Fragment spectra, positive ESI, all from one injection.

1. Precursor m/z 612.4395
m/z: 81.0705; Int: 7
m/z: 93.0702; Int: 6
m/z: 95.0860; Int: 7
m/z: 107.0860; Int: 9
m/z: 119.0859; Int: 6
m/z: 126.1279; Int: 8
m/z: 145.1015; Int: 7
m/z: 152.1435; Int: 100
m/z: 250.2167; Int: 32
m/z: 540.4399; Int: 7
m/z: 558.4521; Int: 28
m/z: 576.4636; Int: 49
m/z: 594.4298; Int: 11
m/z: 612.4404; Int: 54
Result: Neutral losses: H2O to 594.4298, HCl to 576.4636. Small ions: 152.1435 C10H18N+, 126.1279 C8H16N+, 119.0859 C9H11+, 107.0860 C8H11+, 95.0860 C7H11+, 93.0702 C7H9+, 81.0705 C6H9+. Formula: undetermined. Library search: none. Retention 603 s.

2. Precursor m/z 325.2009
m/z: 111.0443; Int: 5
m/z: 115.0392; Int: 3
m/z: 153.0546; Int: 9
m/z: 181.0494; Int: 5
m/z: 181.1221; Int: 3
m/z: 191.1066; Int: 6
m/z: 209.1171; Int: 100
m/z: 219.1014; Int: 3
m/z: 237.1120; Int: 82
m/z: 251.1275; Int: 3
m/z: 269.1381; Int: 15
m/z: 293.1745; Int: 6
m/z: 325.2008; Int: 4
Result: C18H29O5+; most likely C18H28O5 as [M+H]+. No structure assigned. Retention 604 s.
Assigned peaks: 325.2008 precursor; 237.1120 C13H17O4+ loss of C5H12O; 209.1171 C12H17O3+; 191.1066 C12H15O2+; 181.0494 C9H9O4+; 153.0546 C8H9O3+; 111.0443 C6H7O2+

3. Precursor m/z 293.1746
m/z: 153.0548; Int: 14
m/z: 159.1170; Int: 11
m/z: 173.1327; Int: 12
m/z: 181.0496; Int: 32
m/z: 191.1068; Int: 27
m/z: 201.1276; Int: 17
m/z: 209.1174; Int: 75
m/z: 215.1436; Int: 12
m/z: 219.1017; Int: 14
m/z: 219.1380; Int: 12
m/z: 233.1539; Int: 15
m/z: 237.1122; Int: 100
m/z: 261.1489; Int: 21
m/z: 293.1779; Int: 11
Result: The ion is C17H25O4+. A better scan would help confirm this. Retention 605 s.
Assigned peaks: 293.1779 precursor; 261.1489 C16H21O3+ loss of CH4O; 237.1122 C13H17O4+ loss of C4H8; 233.1539 C15H21O2+ loss of C2H4O2; 219.1380 C14H19O2+ loss of C3H6O2; 219.1017 C13H15O3+ loss of C4H10O; 215.1436 C15H19O+ loss of C2H6O3; 209.1174 C12H17O3+ loss of C5H8O; 201.1276 C14H17O+ loss of C3H8O3; 191.1068 C12H15O2+; 181.0496 C9H9O4+; 173.1327 C13H17+; 159.1170 C12H15+; 153.0548 C8H9O3+

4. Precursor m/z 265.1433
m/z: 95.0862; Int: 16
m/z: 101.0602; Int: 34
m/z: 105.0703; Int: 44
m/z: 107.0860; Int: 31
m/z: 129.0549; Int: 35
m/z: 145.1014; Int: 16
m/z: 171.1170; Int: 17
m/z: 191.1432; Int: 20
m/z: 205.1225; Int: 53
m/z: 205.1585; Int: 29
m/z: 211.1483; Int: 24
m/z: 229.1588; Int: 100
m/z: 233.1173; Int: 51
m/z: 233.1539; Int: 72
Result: Neutral losses: CH4O to 233.1173, C2H4O2 to 205.1225, C2H2O3 to 191.1432. Small ions: 171.1170 C13H15+, 129.0549 C6H9O3+, 107.0860 C8H11+, 105.0703 C8H9+, 101.0602 C5H9O2+, 95.0862 C7H11+. Formula: undetermined. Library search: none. Retention 606 s.

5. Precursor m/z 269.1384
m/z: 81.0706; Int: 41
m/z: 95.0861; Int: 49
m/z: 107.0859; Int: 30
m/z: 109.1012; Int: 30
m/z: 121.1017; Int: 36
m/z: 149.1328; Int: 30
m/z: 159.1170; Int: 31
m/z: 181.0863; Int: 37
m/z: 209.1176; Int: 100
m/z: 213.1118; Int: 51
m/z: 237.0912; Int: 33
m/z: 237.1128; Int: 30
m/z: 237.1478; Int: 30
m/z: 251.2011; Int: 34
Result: C14H21O5+; most likely C14H20O5 as [M+H]+. No structure assigned. Retention 606 s.
Assigned peaks: 237.1128 C13H17O4+ loss of CH4O; 209.1176 C12H17O3+ loss of C2H4O2; 181.0863 C10H13O3+ loss of C4H8O2; 159.1170 C12H15+; 149.1328 C11H17+; 121.1017 C9H13+; 109.1012 C8H13+; 107.0859 C8H11+; 95.0861 C7H11+; 81.0706 C6H9+

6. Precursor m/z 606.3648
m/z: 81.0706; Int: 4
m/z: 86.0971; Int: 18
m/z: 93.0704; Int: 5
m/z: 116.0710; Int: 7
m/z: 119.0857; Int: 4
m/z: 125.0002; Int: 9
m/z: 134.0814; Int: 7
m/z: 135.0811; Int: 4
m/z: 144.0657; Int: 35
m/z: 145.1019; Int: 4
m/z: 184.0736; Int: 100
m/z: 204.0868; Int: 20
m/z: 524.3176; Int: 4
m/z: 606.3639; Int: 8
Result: Formula candidates: C33H52NO9+ (91% of fragment height). If C33H52NO9+: peaks explained: 204.0868 C8H14NO5+, 135.0811 C9H11O+, 93.0704 C7H9+. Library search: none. Retention 608 s.

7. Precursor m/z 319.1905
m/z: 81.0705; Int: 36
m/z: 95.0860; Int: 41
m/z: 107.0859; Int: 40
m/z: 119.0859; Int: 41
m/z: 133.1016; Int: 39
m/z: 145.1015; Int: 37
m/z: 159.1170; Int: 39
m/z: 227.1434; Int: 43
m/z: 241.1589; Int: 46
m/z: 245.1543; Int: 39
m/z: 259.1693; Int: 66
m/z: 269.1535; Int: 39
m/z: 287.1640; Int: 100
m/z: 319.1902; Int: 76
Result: The ion is C19H27O4+. Retention 610 s.
Assigned peaks: 319.1902 precursor; 259.1693 C17H23O2+ loss of C2H4O2; 245.1543 C16H21O2+ loss of C3H6O2; 241.1589 C17H21O+ loss of C2H6O3; 227.1434 C16H19O+ loss of C3H8O3; 159.1170 C12H15+; 119.0859 C9H11+; 107.0859 C8H11+; 95.0860 C7H11+; 81.0705 C6H9+

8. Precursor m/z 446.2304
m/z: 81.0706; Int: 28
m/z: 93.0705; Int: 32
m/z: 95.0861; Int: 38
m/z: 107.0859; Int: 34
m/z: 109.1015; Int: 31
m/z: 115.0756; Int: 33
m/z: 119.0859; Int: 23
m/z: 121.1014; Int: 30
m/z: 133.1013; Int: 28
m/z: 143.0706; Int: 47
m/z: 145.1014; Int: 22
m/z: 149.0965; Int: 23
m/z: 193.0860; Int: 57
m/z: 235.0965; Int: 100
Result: Formula candidates: C21H37NO7P+ (92% of fragment height). The first would be C21H36NO7P as [M+H]+. If C21H37NO7P+: fragments: 235.0965 C13H15O4+, 193.0860 C11H13O3+, 149.0965 C10H13O+, 143.0706 C7H11O3+, 121.1014 C9H13+, 119.0859 C9H11+, 115.0756 C6H11O2+, 109.1015 C8H13+, 107.0859 C8H11+, 95.0861 C7H11+, 93.0705 C7H9+, 81.0706 C6H9+. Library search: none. Retention 611 s.

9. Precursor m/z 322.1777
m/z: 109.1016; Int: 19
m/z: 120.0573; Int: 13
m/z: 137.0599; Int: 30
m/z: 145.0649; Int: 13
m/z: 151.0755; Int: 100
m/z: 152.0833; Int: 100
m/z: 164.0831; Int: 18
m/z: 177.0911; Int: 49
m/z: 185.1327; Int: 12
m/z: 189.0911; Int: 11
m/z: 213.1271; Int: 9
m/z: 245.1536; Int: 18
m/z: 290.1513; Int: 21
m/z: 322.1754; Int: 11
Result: Neutral losses: CH4O to 290.1513. Small ions: 109.1016 C8H13+. Formula candidates: C14H29NO5P+ (74% of fragment height). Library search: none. Retention 611 s.

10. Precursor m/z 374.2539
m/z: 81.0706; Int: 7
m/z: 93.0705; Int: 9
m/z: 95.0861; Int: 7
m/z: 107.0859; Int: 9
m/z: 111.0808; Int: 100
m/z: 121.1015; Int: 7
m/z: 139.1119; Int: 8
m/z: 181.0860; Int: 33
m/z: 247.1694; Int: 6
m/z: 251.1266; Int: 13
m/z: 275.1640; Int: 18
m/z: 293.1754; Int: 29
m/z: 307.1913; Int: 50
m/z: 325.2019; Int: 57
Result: Best ion formula, uncertain: C19H36NO6+. Retention 613 s.
Assigned peaks: 325.2019 C18H29O5+ loss of CH7NO; 307.1913 C18H27O4+ loss of CH9NO2; 293.1754 C17H25O4+ loss of C2H11NO2; 247.1694 C16H23O2+; 181.0860 C10H13O3+; 139.1119 C9H15O+; 121.1015 C9H13+; 111.0808 C7H11O+; 107.0859 C8H11+; 95.0861 C7H11+; 93.0705 C7H9+; 81.0706 C6H9+

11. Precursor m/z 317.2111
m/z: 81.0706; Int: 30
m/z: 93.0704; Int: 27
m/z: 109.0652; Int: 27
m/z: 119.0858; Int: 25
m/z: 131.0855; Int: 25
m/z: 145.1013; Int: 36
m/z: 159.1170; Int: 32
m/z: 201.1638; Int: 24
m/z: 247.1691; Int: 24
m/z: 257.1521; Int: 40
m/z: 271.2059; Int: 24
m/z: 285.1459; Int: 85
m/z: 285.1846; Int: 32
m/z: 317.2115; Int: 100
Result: The ion is C20H29O3+. Retention 615 s.
Assigned peaks: 317.2115 precursor; 271.2059 C19H27O+ loss of CH2O2; 201.1638 C15H21+; 159.1170 C12H15+; 131.0855 C10H11+; 119.0858 C9H11+; 109.0652 C7H9O+; 93.0704 C7H9+; 81.0706 C6H9+

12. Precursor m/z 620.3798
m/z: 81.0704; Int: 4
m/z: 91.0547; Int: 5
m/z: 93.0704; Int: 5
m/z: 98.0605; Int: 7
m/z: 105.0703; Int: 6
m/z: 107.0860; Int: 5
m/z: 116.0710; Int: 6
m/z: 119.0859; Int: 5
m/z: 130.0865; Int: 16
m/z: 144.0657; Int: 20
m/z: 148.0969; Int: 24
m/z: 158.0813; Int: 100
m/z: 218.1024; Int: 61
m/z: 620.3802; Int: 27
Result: Formula candidates: C34H54NO9+ (100% of fragment height). If C34H54NO9+: main product ions: 218.1024 C9H16NO5+, 158.0813 C7H12NO3+, 119.0859 C9H11+, 107.0860 C8H11+, 105.0703 C8H9+, 93.0704 C7H9+, 91.0547 C7H7+. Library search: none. Retention 615 s.

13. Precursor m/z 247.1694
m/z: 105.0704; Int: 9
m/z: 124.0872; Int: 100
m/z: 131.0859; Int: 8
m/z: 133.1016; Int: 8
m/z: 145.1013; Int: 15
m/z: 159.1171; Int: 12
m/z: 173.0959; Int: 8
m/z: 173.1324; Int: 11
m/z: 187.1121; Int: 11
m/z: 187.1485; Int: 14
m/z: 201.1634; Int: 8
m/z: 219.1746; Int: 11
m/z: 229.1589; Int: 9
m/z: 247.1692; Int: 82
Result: The ion is C16H23O2+. Retention 617 s.

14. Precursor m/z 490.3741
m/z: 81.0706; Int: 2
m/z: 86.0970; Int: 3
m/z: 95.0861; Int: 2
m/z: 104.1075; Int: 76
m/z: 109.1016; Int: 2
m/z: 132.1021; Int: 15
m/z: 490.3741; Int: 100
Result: [M+H]+ of C26H51NO7; probably LDGCC 16:0, CCCCCCCCCCCCCCCC(=O)OCC(O)COC(OCC[N+](C)(C)C)C(=O)[O-] or a near isomer. Retention 619 s.
Ranked candidates for C26H51NO7 [M+H]+: LDGCC 16:0, CCCCCCCCCCCCCCCC(=O)OCC(O)COC(OCC[N+](C)(C)C)C(=O)[O-], p=83%; not listed, p=17%
Assigned peaks: 490.3741 precursor; 132.1021 C6H14NO2+; 104.1075 C5H14NO+

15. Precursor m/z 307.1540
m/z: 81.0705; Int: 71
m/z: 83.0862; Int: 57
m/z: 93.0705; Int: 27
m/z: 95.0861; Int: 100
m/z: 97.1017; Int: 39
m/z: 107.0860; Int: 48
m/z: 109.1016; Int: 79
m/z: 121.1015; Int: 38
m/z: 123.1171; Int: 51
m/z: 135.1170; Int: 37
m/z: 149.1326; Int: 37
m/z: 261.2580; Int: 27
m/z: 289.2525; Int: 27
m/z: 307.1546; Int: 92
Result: C17H23O5+; most likely C17H22O5 as [M+H]+. No structure assigned. Retention 620 s.
Assigned peaks: 307.1546 precursor; 149.1326 C11H17+; 135.1170 C10H15+; 123.1171 C9H15+; 121.1015 C9H13+; 109.1016 C8H13+; 107.0860 C8H11+; 97.1017 C7H13+; 95.0861 C7H11+; 93.0705 C7H9+; 83.0862 C6H11+; 81.0705 C6H9+

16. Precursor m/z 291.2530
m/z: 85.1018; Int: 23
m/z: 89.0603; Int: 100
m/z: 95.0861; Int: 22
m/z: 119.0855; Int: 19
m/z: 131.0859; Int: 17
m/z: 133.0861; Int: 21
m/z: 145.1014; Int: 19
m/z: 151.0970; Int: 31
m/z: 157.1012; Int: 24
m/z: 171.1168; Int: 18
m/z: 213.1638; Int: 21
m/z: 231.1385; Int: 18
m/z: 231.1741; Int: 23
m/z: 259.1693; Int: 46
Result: Best ion formula, uncertain: C16H35O4+. Retention 622 s.

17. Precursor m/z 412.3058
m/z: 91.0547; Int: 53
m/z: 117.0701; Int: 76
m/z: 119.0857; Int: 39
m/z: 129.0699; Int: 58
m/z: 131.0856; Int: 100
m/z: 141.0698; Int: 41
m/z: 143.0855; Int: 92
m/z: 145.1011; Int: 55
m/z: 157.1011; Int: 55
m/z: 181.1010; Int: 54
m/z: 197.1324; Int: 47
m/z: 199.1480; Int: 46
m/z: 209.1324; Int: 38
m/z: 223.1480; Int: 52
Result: C23H42NO5+; most likely C23H38O5 as [M+NH4]+. No structure assigned. Retention 622 s.
Assigned peaks: 223.1480 C17H19+; 209.1324 C16H17+; 199.1480 C15H19+; 197.1324 C15H17+; 181.1010 C14H13+; 157.1011 C12H13+; 143.0855 C11H11+; 141.0698 C11H9+; 131.0856 C10H11+; 129.0699 C10H9+; 119.0857 C9H11+; 117.0701 C9H9+; 91.0547 C7H7+

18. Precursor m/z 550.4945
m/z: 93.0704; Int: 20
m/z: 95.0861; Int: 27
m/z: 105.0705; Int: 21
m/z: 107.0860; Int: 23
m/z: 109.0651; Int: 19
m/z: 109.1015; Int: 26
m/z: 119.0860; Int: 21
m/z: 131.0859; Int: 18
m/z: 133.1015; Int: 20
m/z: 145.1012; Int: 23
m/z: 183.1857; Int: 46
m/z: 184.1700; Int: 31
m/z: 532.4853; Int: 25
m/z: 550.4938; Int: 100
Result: Neutral losses: H2O to 532.4853. Formula candidates: C33H64N3O3+ (95% of fragment height). The first would be C33H63N3O3 as [M+H]+. If C33H64N3O3+: peaks explained: 532.4853 C33H62N3O2+, 184.1700 C11H22NO+, 183.1857 C11H23N2+, 131.0859 C10H11+, 119.0860 C9H11+, 109.1015 C8H13+, 109.0651 C7H9O+, 107.0860 C8H11+, 105.0705 C8H9+, 95.0861 C7H11+, 93.0704 C7H9+. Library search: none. Retention 624 s.

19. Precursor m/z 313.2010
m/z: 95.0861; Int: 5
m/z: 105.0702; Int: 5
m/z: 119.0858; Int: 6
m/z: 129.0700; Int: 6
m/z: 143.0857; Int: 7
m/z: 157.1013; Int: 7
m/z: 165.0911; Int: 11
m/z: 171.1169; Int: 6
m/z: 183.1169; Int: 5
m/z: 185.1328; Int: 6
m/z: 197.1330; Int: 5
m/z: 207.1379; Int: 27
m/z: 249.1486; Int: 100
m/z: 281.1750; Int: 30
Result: C17H29O5+; most likely C17H28O5 as [M+H]+. No structure assigned. Retention 624 s.
Assigned peaks: 281.1750 C16H25O4+ loss of CH4O; 249.1486 C15H21O3+ loss of C2H8O2; 207.1379 C13H19O2+; 197.1330 C15H17+; 185.1328 C14H17+; 183.1169 C14H15+; 171.1169 C13H15+; 165.0911 C10H13O2+; 157.1013 C12H13+; 143.0857 C11H11+; 129.0700 C10H9+; 119.0858 C9H11+; 105.0702 C8H9+; 95.0861 C7H11+

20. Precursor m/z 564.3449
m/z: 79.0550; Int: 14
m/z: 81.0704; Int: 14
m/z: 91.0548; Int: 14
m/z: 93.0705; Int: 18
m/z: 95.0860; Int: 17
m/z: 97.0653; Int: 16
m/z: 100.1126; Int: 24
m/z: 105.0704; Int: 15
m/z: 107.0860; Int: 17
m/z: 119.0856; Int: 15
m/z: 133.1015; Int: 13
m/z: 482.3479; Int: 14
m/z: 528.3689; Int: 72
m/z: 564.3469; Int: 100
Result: Neutral losses: HCl to 528.3689. Small ions: 119.0856 C9H11+, 107.0860 C8H11+, 105.0704 C8H9+, 100.1126 C6H14N+, 97.0653 C6H9O+, 95.0860 C7H11+, 93.0705 C7H9+, 91.0548 C7H7+, 81.0704 C6H9+, 79.0550 C6H7+. Possible markers: 91.0548 (benzyl or tropylium). Formula: undetermined. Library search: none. Retention 625 s.

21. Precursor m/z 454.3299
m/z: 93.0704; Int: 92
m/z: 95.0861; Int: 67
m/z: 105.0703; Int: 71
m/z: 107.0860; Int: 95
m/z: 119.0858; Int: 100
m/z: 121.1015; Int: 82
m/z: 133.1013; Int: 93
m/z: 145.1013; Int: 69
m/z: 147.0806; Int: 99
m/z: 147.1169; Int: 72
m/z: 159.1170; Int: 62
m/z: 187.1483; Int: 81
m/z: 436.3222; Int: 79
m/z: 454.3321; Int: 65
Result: C29H44NO3+; most likely C29H43NO3 as [M+H]+. No structure assigned. Retention 625 s.
Assigned peaks: 454.3321 precursor; 436.3222 C29H42NO2+ loss of H2O; 187.1483 C14H19+; 159.1170 C12H15+; 147.1169 C11H15+; 147.0806 C10H11O+; 121.1015 C9H13+; 119.0858 C9H11+; 107.0860 C8H11+; 105.0703 C8H9+; 95.0861 C7H11+; 93.0704 C7H9+

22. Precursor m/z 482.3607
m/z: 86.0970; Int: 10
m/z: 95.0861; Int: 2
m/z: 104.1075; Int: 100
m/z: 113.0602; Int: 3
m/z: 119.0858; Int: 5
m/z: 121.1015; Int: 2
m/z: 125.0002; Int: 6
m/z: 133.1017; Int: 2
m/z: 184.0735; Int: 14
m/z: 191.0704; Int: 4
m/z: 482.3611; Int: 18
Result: Likely the lipid LPC O-16:0 (C24H52NO6P, [M+H]+). Retention 627 s.
Assigned peaks: 482.3611 precursor; 184.0735 C5H15NO4P+; 125.0002 C2H6O4P+; 119.0858 C9H11+; 104.1075 C5H14NO+; 86.0970 C5H12N+

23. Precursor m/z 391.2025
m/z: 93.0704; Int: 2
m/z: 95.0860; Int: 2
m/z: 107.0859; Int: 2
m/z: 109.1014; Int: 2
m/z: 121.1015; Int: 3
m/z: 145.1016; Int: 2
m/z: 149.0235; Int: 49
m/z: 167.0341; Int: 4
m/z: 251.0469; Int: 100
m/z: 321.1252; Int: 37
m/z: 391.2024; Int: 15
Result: C22H32O4P+; most likely C22H31O4P as [M+H]+. No structure assigned. Class: Organic phosphoric acids and derivatives. Retention 627 s.
Ranked candidates for C22H31O4P [M+H]+: bis[4-(2-methylbutan-2-yl)phenyl] hydrogen phosphate, CCC(C)(C)c1ccc(OP(=O)(O)Oc2ccc(C(C)(C)CC)cc2)cc1, p=11%; not listed, p=89%
Assigned peaks: 391.2024 precursor; 321.1252 C17H22O4P+ loss of C5H10; 251.0469 C12H12O4P+

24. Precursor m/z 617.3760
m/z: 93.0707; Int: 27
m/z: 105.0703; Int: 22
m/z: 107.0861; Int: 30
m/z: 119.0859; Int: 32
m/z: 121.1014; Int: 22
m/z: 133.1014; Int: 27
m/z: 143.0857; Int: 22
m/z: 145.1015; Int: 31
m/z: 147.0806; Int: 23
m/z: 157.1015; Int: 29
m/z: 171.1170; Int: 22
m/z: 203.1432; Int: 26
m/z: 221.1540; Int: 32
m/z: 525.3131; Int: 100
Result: Small ions: 171.1170 C13H15+, 157.1015 C12H13+, 143.0857 C11H11+, 121.1014 C9H13+, 119.0859 C9H11+, 107.0861 C8H11+, 105.0703 C8H9+, 93.0707 C7H9+. Formula candidates: C39H54O4P+ (100% of fragment height); C29H53N4O10+ (100% of fragment height). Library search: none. Retention 628 s.

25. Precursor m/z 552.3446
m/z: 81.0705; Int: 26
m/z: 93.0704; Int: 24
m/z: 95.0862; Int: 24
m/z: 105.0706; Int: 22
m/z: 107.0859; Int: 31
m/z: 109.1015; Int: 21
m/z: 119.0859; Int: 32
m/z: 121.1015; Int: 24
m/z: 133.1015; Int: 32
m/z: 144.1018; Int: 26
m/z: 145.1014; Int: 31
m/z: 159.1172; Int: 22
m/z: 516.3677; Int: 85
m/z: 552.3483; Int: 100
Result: Small ions: 159.1172 C12H15+, 121.1015 C9H13+, 119.0859 C9H11+, 109.1015 C8H13+, 107.0859 C8H11+, 105.0706 C8H9+, 95.0862 C7H11+, 93.0704 C7H9+, 81.0705 C6H9+. Formula: undetermined. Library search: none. Retention 629 s.

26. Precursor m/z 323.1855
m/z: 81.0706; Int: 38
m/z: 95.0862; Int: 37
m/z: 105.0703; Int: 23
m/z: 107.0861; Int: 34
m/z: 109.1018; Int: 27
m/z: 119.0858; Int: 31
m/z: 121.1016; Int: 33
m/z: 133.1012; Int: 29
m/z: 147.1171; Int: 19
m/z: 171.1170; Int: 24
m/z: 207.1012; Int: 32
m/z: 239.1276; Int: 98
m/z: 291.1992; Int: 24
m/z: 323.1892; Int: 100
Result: Small ions: 171.1170 C13H15+, 147.1171 C11H15+, 121.1016 C9H13+, 119.0858 C9H11+, 109.1018 C8H13+, 107.0861 C8H11+, 105.0703 C8H9+, 95.0862 C7H11+, 81.0706 C6H9+. Formula: undetermined. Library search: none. Retention 631 s.

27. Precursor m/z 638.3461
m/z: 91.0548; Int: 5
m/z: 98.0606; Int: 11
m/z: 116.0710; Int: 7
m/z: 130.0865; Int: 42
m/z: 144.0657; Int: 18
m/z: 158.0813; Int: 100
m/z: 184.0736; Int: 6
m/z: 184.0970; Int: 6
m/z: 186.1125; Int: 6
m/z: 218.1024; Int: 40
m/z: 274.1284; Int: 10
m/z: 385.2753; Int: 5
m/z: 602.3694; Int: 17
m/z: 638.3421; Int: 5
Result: Small ions: 158.0813 C7H12NO3+, 144.0657 C6H10NO3+, 130.0865 C6H12NO2+, 116.0710 C5H10NO2+, 98.0606 C5H8NO+, 91.0548 C7H7+. Formula: undetermined. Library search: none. Retention 632 s.

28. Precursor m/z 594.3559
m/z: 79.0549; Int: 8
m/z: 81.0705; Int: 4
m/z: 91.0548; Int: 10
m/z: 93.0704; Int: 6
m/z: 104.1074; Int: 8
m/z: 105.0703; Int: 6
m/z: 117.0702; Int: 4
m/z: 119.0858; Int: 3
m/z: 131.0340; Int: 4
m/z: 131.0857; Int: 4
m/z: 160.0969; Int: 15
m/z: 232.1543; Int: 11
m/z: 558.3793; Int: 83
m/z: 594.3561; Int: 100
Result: Small ions: 160.0969 C7H14NO3+, 105.0703 C8H9+, 104.1074 C5H14NO+, 93.0704 C7H9+, 91.0548 C7H7+, 79.0549 C6H7+. Formula: undetermined. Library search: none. Retention 633 s.

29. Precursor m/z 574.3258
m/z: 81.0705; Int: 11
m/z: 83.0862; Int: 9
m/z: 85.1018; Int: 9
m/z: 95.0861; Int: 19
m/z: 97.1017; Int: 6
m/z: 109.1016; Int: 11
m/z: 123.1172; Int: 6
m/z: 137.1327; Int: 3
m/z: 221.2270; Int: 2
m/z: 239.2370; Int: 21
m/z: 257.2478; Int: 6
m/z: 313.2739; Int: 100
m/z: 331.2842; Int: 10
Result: A weak lead: SQMG 16:0, C25H48O11S, [M+NH4]+. Retention 634 s.
Assigned peaks: 313.2739 C19H37O3+; 257.2478 C16H33O2+; 239.2370 C16H31O+; 123.1172 C9H15+; 109.1016 C8H13+; 97.1017 C7H13+; 95.0861 C7H11+; 85.1018 C6H13+; 83.0862 C6H11+; 81.0705 C6H9+

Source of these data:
Source given for the study: environmental samples
Mass spectrometer: Q Exactive
Study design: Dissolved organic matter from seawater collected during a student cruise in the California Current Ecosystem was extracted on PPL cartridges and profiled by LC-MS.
Extract: solid-phase extraction, PPL cartridge
Setting: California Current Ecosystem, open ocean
Material: seawater dissolved organic matter
Dataset: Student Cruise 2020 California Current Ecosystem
